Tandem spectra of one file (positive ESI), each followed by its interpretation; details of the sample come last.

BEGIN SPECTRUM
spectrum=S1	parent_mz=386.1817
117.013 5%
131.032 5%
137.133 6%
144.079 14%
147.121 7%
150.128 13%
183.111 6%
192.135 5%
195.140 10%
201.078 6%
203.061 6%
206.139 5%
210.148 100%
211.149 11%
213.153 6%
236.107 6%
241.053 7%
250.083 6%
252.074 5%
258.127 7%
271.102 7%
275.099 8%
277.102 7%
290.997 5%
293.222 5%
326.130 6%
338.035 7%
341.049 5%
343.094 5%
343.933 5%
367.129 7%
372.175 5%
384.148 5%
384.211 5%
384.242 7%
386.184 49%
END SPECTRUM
Neutral losses: C6H8O6 to 210.148. By mass alone: 150.128 C10H16N+, 137.133 C10H17+. Retention 3.1 min.

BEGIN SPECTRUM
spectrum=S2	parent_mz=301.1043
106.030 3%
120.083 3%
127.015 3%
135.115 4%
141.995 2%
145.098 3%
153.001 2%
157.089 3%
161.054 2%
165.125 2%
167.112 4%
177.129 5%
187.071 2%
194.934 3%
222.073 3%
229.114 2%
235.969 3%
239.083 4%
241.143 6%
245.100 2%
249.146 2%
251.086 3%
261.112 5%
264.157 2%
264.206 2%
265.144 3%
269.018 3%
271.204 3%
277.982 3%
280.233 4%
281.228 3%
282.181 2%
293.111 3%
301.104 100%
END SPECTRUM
Best ion formula, uncertain: C15H18NaO5+. Another ion of the same compound would help confirm this. Retention 3.1 min.

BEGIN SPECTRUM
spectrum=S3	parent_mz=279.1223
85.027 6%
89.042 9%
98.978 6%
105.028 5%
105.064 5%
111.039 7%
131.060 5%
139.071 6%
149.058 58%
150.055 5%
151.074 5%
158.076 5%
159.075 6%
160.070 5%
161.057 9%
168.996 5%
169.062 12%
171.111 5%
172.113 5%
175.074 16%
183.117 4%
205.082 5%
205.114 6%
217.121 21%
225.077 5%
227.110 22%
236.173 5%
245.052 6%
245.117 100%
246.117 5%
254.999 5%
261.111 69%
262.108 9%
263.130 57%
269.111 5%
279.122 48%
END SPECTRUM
The ion is C15H19O5+. Retention 3.1 min.

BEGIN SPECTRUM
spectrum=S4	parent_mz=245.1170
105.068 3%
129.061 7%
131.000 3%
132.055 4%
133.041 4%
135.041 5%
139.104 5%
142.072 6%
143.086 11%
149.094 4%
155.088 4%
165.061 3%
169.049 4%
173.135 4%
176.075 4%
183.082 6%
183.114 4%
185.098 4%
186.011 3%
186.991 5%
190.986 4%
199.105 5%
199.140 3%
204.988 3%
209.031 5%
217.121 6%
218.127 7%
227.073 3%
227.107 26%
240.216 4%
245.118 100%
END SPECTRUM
Best ion formula, uncertain: C15H17O3+. Retention 3.1 min.

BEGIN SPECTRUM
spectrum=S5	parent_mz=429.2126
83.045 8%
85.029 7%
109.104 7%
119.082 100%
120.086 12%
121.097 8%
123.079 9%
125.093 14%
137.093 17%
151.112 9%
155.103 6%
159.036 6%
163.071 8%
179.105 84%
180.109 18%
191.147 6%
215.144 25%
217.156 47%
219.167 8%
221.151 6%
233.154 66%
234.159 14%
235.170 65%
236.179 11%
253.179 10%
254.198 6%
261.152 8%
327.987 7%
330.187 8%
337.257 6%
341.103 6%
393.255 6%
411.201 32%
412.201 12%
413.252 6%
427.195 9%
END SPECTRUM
Best ion formula, uncertain: C21H33O9+. Retention 3.2 min.
Annotated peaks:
85.029 = C4H5O2+
123.079 = C8H11O+
151.112 = C10H15O+
179.105 = C11H15O2+
215.144 = C15H19O+
217.156 = C15H21O+
221.151 = C14H21O2+
233.154 = C15H21O2+ (C6H12O7 lost)
235.170 = C15H23O2+ (C6H10O7 lost)
253.179 = C15H25O3+ (C6H8O6 lost)
411.201 = C21H31O8+ (H2O lost)

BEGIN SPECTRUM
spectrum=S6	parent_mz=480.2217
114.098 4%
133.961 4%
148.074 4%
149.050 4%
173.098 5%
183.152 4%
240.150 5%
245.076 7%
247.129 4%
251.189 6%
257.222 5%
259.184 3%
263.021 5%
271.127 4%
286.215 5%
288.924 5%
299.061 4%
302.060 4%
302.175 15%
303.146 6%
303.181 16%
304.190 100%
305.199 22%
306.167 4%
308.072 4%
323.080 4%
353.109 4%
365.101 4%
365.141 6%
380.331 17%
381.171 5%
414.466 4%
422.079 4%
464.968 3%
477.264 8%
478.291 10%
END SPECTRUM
Neutral losses: C6H8O6 to 304.190. Tentative formulas, best first: C24H34NO9+ (70% of fragment height). Retention 3.2 min.

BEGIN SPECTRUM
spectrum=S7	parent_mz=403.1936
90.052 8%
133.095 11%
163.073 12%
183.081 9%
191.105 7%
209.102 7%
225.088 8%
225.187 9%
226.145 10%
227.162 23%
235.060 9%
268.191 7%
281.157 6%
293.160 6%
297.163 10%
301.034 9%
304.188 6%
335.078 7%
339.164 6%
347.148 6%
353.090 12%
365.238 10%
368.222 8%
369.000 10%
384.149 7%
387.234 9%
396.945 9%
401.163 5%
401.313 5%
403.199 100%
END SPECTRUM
Neutral losses: C6H8O6 to 227.162. By mass alone: 133.095 C5H13N2O2+. Retention 3.3 min.

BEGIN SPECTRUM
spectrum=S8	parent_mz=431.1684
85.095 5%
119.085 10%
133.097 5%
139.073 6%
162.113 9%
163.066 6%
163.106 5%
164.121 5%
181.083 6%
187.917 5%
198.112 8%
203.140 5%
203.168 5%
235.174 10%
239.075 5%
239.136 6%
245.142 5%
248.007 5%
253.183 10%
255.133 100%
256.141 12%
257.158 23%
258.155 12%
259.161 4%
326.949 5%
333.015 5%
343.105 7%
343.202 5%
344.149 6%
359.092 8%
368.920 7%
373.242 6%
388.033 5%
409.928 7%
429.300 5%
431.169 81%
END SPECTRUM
Best ion formula, uncertain: C21H28NaO8+. Another ion of the same compound would help confirm this. Retention 3.4 min.
Annotated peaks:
119.085 = C9H11+
139.073 = C6H12NaO2+
181.083 = C8H14NaO3+
239.075 = C8H15O8+ (C13H13Na lost)
255.133 = C15H20NaO2+ (C6H8O6 lost)
431.169 = C21H28NaO8+ (precursor)

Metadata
Organism or sample type: Homo sapiens
Acquired on: maXis
Material: urine
Clinical group: healthy
Study: DrugMetabolism
Keywords: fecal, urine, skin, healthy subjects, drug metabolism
